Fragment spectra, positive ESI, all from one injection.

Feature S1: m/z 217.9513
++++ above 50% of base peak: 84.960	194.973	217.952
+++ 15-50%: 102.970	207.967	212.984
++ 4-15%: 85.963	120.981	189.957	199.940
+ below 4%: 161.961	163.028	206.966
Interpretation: Likely inorganic or metal-containing ion. Observed at 1.2 min.

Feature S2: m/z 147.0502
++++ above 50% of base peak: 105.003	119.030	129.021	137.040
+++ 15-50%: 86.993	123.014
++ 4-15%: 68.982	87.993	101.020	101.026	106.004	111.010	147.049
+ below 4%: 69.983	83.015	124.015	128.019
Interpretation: Probably not a sample metabolite as such: magnesium adduct ion, MgC4H11O4+. Observed at 1.3 min.

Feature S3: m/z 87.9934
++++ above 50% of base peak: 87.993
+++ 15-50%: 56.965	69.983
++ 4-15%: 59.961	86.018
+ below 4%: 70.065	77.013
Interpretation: Likely inorganic or metal-containing ion. Observed at 1.3 min.

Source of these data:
Source: Homo sapiens
Run details: treatment: vegan diet; extract: wet; material: stool; method: LC-MS/MS positive, data-dependent MS2 setting IE1
Dataset: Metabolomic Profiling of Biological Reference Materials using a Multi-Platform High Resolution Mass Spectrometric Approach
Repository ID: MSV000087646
